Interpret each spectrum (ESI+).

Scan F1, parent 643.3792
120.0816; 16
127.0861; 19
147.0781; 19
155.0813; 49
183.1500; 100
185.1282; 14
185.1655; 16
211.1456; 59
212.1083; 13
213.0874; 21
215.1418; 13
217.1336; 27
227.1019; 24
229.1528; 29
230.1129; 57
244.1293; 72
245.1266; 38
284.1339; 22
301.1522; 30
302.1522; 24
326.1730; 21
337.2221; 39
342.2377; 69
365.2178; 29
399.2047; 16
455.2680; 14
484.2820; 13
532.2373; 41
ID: Likely formula C33H50N6O7 ([M+H]+, ion C33H51N6O7+). Likely class: Polypeptides. This scan alone may not settle the call. tR 301 s.
Ranked candidates for C33H50N6O7 [M+H]+: CCC(C)C(NC(=O)C1CCCN1C(=O)C(Cc1ccccc1)NC(=O)C1CCCN1C(=O)CN)C(=O)NC(CC(C)C)C(=O)O 8%; CCC(C)C(NC(=O)C(NC(=O)C1CCCN1C(=O)C(Cc1ccccc1)NC(=O)C1CCCN1C(=O)CN)C(C)CC)C(=O)O 7%; not listed 85%
Assigned peaks: 120.0816: C8H10N+; 127.0861: C6H11N2O+; 155.0813: C7H11N2O2+; 183.1500: C10H19N2O+; 185.1282: C9H17N2O2+; 185.1655: C10H21N2O+; 211.1456: C16H19+; 215.1418: C15H19O+; 217.1336: C13H17N2O+; 229.1528: C11H21N2O3+; 230.1129: C9H16N3O4+; 244.1293: C10H18N3O4+; 245.1266: C14H17N2O2+; 284.1339: C11H18N5O4+; 302.1522: C21H20NO+; 326.1730: C20H24NO3+; 342.2377: C17H32N3O4+; 365.2178: C18H29N4O4+; 399.2047: C21H27N4O4+; 455.2680: C30H35N2O2+ (C3H16N4O5 lost)

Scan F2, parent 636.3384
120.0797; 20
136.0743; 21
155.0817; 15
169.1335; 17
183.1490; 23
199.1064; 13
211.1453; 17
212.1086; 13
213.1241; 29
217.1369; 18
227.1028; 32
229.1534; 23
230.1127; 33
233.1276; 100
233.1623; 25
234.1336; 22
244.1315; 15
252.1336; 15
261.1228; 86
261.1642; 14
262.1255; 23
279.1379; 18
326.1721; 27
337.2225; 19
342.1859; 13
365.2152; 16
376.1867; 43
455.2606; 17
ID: Ion formula probably C34H46N5O7+. tR 301 s.
Ranked candidates for C34H45N5O7 [M+H]+: CCC(C)C(NC(=O)C1CCCN1C(=O)C(Cc1ccccc1)NC(=O)C1CCCN1C(=O)C(N)Cc1ccc(O)cc1)C(=O)O 30%; CCC(C)C(NC(=O)C1CCCN1C(=O)C(N)Cc1ccc(O)cc1)C(=O)N1CCCC1C(=O)NC(Cc1ccccc1)C(=O)O 20%; not listed 50%
Assigned peaks: 120.0797: C8H10N+; 136.0743: C8H10NO+; 155.0817: C7H11N2O2+; 169.1335: C9H17N2O+; 183.1490: C10H19N2O+; 199.1064: C9H15N2O3+; 213.1241: C10H17N2O3+; 227.1028: C10H15N2O4+; 229.1534: C11H21N2O3+; 230.1127: C9H16N3O4+; 233.1276: C13H17N2O2+; 244.1315: C15H18NO2+; 252.1336: C12H18N3O3+; 261.1228: C14H17N2O3+; 261.1642: C20H21+; 279.1379: C19H19O2+; 342.1859: C24H24NO+; 365.2152: C18H29N4O4+

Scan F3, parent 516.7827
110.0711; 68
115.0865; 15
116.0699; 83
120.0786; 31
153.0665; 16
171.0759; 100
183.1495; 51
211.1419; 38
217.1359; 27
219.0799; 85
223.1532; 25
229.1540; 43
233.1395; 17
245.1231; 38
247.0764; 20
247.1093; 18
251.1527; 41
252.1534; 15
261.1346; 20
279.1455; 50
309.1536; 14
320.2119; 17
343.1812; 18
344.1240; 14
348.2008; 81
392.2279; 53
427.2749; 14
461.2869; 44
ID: Small ions: 116.0699 C5H10NO2+, 115.0865 C5H11N2O+. No formula scored well. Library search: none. tR 302 s.

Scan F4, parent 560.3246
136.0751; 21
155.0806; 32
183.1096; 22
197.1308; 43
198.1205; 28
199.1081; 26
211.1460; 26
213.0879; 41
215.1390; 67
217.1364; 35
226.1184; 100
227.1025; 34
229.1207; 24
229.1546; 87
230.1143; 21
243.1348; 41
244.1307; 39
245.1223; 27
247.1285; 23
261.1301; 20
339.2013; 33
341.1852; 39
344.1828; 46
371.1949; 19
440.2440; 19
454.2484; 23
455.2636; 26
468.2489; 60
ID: Ion formula probably C25H46N5O9+. The call may need more than this one scan. tR 305 s.
Assigned peaks: 136.0751: C8H10NO+; 155.0806: C7H11N2O2+; 183.1096: C4H15N4O4+; 197.1308: C15H17+; 199.1081: C9H15N2O3+; 211.1460: C16H19+; 213.0879: C9H13N2O4+; 215.1390: C10H19N2O3+; 226.1184: C10H16N3O3+; 227.1025: C10H15N2O4+; 229.1207: C15H17O2+; 229.1546: C11H21N2O3+; 243.1348: C11H19N2O4+; 245.1223: C9H17N4O4+; 247.1285: C10H19N2O5+; 344.1828: C15H26N3O6+; 454.2484: C17H36N5O9+ (C8H10 lost)

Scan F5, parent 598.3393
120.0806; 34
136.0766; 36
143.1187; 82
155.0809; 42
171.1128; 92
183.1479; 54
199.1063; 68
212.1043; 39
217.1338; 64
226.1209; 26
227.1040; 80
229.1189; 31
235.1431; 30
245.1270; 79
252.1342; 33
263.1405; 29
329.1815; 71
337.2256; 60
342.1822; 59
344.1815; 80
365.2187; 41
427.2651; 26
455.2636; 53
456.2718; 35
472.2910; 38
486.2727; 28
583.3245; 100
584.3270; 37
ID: Small ions: 143.1187 C7H15N2O+, 120.0806 C8H10N+. Possible markers: 120.0806 (phenylalanine immonium). No formula scored well. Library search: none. tR 306 s.

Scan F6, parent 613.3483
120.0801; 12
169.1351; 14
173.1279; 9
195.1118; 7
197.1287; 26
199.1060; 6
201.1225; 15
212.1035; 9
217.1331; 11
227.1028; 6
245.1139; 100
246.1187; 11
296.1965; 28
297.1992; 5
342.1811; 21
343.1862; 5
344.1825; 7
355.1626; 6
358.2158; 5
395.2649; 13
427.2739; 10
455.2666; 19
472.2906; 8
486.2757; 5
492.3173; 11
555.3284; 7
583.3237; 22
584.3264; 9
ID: Ion formula probably C29H49N4O10+. tR 306 s.
Assigned peaks: 120.0801: C8H10N+; 173.1279: C8H17N2O2+; 195.1118: C10H15N2O2+; 197.1287: C10H17N2O2+; 199.1060: C9H15N2O3+; 201.1225: C9H17N2O3+; 217.1331: C13H17N2O+; 227.1028: C10H15N2O4+; 245.1139: C10H17N2O5+; 296.1965: C15H26N3O3+; 355.1626: C15H23N4O6+; 358.2158: C13H32N3O8+; 427.2739: C17H39N4O8+ (C12H10O2 lost); 455.2666: C18H39N4O9+ (C11H10O lost); 472.2906: C24H42NO8+ (C5H7N3O2 lost); 486.2757: C23H40N3O8+ (C6H9NO2 lost); 492.3173: C24H46NO9+ (C5H3N3O lost); 555.3284: C28H47N2O9+ (CH2N2O lost)

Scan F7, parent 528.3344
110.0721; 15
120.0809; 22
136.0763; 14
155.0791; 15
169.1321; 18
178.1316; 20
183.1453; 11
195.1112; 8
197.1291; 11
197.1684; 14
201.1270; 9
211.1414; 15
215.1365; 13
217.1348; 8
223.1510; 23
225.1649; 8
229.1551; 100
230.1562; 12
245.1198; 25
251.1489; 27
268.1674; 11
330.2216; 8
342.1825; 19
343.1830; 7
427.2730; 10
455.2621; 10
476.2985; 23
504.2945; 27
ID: Small ions: 136.0763 C8H10NO+, 120.0809 C8H10N+. Possible markers: 120.0809 (phenylalanine immonium). No formula scored well. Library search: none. tR 311 s.

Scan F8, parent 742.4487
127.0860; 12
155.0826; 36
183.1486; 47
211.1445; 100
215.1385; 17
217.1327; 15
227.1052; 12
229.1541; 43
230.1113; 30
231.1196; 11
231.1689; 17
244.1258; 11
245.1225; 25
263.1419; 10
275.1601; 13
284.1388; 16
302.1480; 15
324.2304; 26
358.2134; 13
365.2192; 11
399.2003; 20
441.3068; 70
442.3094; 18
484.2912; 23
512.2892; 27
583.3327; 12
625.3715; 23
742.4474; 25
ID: [M+H]+ of C38H59N7O8; a weak lead is CCC(C)C(NC(=O)C(NC(=O)C1CCCN1C(=O)C(Cc1ccccc1)NC(=O)C1CCCN1C(=O)CN)C(C)CC)C(=O)NC(C(=O)O)C(C)C or something close to it. Likely class: Polypeptides. tR 312 s.
Ranked candidates for C38H59N7O8 [M+H]+: CCC(C)C(NC(=O)C(NC(=O)C1CCCN1C(=O)C(Cc1ccccc1)NC(=O)C1CCCN1C(=O)CN)C(C)CC)C(=O)NC(C(=O)O)C(C)C 23%; CCC(C)C(NC(=O)C1CCCN1C(=O)C(Cc1ccccc1)NC(=O)C1CCCN1C(=O)CN)C(=O)NC(CC(C)C)C(=O)NC(C(=O)O)C(C)C 16%; not listed 61%
Assigned peaks: 127.0860: C6H11N2O+; 183.1486: C10H19N2O+; 211.1445: C11H19N2O2+; 215.1385: C10H19N2O3+; 217.1327: C13H17N2O+; 229.1541: C11H21N2O3+; 231.1196: C7H15N6O3+; 231.1689: C11H23N2O3+; 244.1258: C5H18N5O6+; 245.1225: C9H17N4O4+; 263.1419: C19H19O+; 284.1388: C16H18N3O2+; 302.1480: C16H20N3O3+; 324.2304: C22H30NO+; 512.2892: C27H38N5O5+; 583.3327: C33H47N2O7+ (C5H13N5O lost); 742.4474: precursor

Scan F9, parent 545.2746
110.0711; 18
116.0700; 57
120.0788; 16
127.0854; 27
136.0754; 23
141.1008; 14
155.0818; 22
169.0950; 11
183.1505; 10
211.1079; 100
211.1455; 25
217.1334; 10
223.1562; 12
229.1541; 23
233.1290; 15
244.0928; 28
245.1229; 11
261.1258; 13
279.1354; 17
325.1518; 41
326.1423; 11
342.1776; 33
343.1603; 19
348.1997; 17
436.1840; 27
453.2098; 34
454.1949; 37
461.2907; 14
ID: Small ions: 116.0700 C5H10NO2+. No formula scored well. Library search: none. tR 313 s.

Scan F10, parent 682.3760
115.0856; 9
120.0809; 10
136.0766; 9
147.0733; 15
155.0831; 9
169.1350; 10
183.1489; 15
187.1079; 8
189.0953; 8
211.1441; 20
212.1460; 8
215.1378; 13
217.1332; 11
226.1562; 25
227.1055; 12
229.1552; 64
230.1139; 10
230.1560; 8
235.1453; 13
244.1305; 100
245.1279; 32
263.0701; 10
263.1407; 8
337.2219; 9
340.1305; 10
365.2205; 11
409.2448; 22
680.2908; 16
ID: Ion formula probably C31H52N7O10+. tR 313 s.
Assigned peaks: 115.0856: C5H11N2O+; 120.0809: C8H10N+; 136.0766: C8H10NO+; 183.1489: C10H19N2O+; 187.1079: C8H15N2O3+; 211.1441: C11H19N2O2+; 215.1378: C10H19N2O3+; 217.1332: C13H17N2O+; 227.1055: C15H15O2+; 229.1552: C11H21N2O3+; 245.1279: C14H17N2O2+; 365.2205: C23H29N2O2+

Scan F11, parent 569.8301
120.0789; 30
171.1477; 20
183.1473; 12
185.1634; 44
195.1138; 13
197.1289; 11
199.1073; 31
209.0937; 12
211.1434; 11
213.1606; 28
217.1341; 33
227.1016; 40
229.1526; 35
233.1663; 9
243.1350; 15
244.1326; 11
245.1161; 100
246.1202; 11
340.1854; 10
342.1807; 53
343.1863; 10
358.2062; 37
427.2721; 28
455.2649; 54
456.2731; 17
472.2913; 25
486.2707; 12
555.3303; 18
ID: No formula scored well. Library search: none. tR 313 s.

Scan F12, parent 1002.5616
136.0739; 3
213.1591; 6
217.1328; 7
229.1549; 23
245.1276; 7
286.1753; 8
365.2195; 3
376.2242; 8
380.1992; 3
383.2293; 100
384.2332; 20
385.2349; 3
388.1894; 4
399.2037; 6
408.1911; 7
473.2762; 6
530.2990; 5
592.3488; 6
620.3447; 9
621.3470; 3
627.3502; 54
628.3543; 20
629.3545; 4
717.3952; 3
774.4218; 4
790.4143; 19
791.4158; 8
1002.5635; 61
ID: Likely formula C52H75N9O11 ([M+H]+, ion C52H76N9O11+). tR 314 s.
Assigned peaks: 213.1591: C11H21N2O2+; 217.1328: C13H17N2O+; 229.1549: C11H21N2O3+; 245.1276: C14H17N2O2+; 1002.5635: precursor

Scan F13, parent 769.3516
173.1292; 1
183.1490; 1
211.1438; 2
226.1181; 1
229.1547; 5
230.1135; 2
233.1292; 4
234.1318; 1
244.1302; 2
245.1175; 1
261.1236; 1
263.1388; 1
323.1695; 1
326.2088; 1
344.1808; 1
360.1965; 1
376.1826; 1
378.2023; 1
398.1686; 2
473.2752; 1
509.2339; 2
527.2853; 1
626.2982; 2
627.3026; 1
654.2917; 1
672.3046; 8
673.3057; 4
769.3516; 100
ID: Likely formula C39H50N6O9 ([M+Na]+, ion C39H50N6NaO9+). Likely class: Polypeptides. This ion alone may not settle the call. tR 317 s.
Assigned peaks: 183.1490: C10H19N2O+; 672.3046: C36H42N5O8+ (C3H8NNaO lost); 769.3516: precursor

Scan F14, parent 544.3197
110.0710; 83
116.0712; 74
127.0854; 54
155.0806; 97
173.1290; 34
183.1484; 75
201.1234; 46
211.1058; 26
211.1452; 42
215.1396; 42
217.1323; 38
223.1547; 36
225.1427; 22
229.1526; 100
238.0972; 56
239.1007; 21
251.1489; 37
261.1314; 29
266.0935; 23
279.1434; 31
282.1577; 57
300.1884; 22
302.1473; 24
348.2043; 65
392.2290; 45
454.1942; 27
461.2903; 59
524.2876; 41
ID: Small ions: 116.0712 C5H10NO2+. No formula scored well. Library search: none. tR 318 s.

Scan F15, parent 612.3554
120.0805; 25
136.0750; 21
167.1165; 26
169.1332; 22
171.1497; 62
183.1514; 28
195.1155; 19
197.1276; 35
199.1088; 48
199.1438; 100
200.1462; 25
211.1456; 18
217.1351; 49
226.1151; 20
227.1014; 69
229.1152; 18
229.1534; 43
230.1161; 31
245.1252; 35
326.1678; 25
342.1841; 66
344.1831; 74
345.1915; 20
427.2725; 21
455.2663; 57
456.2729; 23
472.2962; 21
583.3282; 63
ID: Small ions: 171.1497 C9H19N2O+, 120.0805 C8H10N+. Possible markers: 120.0805 (phenylalanine immonium). No formula scored well. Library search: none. tR 319 s.

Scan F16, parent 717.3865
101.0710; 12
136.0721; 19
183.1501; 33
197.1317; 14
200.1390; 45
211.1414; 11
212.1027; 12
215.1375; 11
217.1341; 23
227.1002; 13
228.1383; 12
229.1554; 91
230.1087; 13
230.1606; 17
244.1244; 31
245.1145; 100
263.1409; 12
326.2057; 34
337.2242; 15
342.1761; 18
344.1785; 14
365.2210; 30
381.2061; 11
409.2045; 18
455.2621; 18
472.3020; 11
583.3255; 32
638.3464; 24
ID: Small ions: 101.0710 C4H9N2O+. No formula scored well. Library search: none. tR 334 s.

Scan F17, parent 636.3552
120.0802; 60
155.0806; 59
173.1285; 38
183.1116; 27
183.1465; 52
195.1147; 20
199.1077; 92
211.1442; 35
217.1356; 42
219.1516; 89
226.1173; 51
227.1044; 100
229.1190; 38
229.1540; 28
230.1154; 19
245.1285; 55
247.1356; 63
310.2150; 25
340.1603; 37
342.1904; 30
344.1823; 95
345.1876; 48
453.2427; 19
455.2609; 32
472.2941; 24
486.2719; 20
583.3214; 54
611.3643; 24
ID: Small ions: 120.0802 C8H10N+. Possible markers: 120.0802 (phenylalanine immonium). No formula scored well. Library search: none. tR 338 s.

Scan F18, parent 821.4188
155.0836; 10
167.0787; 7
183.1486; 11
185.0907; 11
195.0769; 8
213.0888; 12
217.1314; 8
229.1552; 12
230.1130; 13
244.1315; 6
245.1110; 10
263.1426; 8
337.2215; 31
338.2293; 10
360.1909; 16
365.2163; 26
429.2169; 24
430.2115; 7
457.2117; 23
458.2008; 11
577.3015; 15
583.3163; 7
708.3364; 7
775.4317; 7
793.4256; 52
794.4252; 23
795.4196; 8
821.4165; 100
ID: Likely formula C41H56N8O10 ([M+H]+, ion C41H57N8O10+). tR 341 s.
Assigned peaks: 183.1486: C10H19N2O+; 185.0907: C8H13N2O3+; 195.0769: C9H11N2O3+; 229.1552: C11H21N2O3+; 263.1426: C19H19O+; 793.4256: C40H57N8O9+ (CO lost); 821.4165: precursor

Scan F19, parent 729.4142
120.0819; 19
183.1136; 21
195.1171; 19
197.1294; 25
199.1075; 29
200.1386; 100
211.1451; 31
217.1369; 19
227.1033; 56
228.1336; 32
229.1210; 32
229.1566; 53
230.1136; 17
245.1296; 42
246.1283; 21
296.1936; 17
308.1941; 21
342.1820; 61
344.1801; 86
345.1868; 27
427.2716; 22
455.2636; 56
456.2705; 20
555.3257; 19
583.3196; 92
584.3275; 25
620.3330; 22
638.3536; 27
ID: Neutral losses: C3H9NO2 to 638.3536. No formula scored well. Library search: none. tR 343 s.

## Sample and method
Organism: Staphylococcus aureus
MS platform: impact
Study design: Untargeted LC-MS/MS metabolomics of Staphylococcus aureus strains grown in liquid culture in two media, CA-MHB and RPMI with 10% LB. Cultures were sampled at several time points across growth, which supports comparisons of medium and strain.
Medium: CA-MHB
Strain: TCH1516
Time: 0.5 h
Method: positive polarity, MS2
Project: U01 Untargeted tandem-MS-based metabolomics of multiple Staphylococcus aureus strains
